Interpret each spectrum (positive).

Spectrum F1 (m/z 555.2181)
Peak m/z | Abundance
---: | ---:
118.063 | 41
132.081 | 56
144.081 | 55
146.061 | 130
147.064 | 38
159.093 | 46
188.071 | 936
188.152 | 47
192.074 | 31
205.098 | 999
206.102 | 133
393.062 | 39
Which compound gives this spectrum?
Small ions: 144.081 C10H10N+, 132.081 C9H10N+. No formula scored well. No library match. Retention time: 1.3 min.

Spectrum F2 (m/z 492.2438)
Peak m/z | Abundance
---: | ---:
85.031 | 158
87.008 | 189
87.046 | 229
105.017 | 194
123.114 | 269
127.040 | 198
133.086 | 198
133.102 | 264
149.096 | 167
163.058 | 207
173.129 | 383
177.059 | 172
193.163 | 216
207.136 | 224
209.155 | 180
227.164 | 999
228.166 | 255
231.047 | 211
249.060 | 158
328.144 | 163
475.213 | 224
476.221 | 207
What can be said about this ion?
Best ion formula, uncertain: C22H38NO11+. Retention time: 2.7 min.
Annotated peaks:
- 87.008 C3H3O3+
- 105.017 C3H5O4+
- 127.040 C6H7O3+
- 133.086 C6H13O3+
- 133.102 C10H13+
- 149.096 C10H13O+
- 207.136 C13H19O2+
- 209.155 C13H21O2+
- 227.164 C13H23O3+
- 249.060 C9H13O8+
- 475.213 C22H35O11+

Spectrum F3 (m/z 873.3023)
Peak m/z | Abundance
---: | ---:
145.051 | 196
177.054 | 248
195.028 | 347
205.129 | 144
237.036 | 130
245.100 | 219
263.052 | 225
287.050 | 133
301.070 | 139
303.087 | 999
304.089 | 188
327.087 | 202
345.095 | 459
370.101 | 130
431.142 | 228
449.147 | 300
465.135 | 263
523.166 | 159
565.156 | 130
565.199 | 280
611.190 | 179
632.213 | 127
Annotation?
Best ion formula, uncertain: C39H53O22+. Retention time: 2.8 min.
Annotated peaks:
- 177.054 C10H9O3+
- 195.028 C9H7O5+
- 245.100 C11H17O6+
- 301.070 C16H13O6+
- 303.087 C16H15O6+
- 327.087 C18H15O6+
- 345.095 C18H17O7+
- 523.166 C21H31O15+
- 565.199 C20H37O18+

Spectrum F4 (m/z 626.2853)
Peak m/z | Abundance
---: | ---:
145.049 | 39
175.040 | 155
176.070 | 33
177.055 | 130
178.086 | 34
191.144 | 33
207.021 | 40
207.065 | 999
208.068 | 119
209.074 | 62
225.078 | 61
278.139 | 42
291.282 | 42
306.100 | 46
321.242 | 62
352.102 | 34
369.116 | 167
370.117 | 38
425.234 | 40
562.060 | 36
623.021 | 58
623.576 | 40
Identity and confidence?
Best ion formula, uncertain: C36H40N3O7+. Retention time: 3.3 min.
Annotated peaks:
- 175.040 C10H7O3+
- 177.055 C10H9O3+
- 207.065 C11H11O4+
- 278.139 C15H20NO4+
- 425.234 C26H33O5+

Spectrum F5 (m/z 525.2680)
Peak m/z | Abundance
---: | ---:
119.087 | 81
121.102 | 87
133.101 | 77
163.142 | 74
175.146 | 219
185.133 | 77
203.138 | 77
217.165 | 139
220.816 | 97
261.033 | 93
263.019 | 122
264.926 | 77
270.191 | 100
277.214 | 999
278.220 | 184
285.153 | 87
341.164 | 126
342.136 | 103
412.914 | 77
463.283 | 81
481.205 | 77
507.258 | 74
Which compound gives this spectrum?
Small ions: 133.101 C10H13+, 121.102 C9H13+. No formula scored well. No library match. Retention time: 4.7 min.

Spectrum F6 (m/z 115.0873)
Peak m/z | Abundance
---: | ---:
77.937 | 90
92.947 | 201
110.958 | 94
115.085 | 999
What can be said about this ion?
Best ion formula, uncertain: C5H11N2O+. Retention time: 13.9 min.

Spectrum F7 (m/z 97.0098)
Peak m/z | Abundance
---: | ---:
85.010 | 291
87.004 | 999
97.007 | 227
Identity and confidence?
Best ion formula, uncertain: C2H3F2O2+. A better scan would help confirm this. Retention time: 14.7 min.

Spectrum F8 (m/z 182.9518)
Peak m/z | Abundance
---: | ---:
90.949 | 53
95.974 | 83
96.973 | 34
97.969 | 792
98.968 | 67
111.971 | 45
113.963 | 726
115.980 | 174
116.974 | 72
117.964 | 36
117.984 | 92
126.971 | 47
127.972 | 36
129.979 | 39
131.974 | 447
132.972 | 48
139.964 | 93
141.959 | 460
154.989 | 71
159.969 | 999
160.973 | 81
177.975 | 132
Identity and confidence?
Likely inorganic or metal-containing ion. Retention time: 15.0 min.

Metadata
Species: Citrus sinensis
Instrument: maXis 4G
Preparation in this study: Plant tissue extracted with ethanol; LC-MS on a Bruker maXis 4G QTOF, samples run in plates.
Hlb disease rating: 1
Strain: Hamlin
Health: Survivor
Genotype: rootstock: Swingle
Material: Leaf
Dataset: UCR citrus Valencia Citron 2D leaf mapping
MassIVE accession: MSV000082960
